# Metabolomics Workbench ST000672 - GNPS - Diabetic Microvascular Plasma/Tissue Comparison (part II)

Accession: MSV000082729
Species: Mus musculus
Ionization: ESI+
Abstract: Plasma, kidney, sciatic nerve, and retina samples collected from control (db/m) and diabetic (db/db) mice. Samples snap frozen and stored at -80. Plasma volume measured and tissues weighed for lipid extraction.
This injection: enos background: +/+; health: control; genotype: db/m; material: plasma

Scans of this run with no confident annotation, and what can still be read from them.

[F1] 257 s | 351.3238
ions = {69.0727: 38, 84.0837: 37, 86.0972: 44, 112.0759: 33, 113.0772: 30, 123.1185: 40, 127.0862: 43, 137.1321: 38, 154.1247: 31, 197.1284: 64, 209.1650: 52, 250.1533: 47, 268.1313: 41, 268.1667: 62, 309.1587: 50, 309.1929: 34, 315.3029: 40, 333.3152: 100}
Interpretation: Neutral losses: H2O to 333.3152, 2 H2O to 315.3029. By mass alone: 137.1321 C10H17+, 86.0972 C5H12N+. Commonly read as 86.0972 (leucine or isoleucine immonium), though other structures fit. No confident formula. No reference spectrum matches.

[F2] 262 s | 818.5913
ions = {184.0734: (14, "C5H15NO4P+"), 678.4661: 1, 800.5798: (19, "C44H83NO9P+ loss of H2O"), 800.6410: 1, 818.5884: (100, "C44H85NO10P+ (precursor)")}
Interpretation: Ion C44H85NO10P+, likely [M+H]+ of C44H84NO10P; structure open. (p = 0.80)

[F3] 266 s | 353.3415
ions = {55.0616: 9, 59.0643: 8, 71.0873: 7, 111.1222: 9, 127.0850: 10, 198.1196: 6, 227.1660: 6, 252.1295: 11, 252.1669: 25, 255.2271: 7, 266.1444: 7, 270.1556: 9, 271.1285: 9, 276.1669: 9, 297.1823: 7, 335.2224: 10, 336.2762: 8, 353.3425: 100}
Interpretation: No confident formula. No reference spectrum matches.

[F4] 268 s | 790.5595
ions = {184.0732: (28, "C5H15NO4P+"), 702.4724: (1, "C37H69NO9P+ loss of C5H12O"), 754.5316: 3, 756.5553: 20, 772.5477: (30, "C42H79NO9P+ loss of H2O"), 790.5580: (100, "C42H81NO10P+ (precursor)")}
Interpretation: Best ion formula, uncertain: C42H81NO10P+. (p = 0.69)

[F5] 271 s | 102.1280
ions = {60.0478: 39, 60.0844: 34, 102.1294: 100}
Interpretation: Best ion formula, uncertain: C6H16N+.

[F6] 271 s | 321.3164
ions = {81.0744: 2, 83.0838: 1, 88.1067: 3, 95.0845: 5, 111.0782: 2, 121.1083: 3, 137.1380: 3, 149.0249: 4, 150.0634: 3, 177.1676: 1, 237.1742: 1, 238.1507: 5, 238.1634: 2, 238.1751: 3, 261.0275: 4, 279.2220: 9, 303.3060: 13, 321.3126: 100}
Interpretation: Neutral losses: H2O to 303.3060. No confident formula. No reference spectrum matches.

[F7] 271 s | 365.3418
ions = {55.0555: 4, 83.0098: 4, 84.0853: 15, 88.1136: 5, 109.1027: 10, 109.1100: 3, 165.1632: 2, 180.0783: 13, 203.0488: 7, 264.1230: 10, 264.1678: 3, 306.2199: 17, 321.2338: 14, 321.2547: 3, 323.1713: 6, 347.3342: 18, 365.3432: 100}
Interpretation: Best ion formula, uncertain: C24H45O2+.

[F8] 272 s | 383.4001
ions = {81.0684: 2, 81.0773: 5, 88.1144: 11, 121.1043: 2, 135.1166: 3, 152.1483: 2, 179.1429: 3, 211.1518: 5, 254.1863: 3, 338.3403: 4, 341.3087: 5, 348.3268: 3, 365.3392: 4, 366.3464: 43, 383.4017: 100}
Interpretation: Best ion formula, uncertain: C24H51N2O+. A better scan would help confirm this.
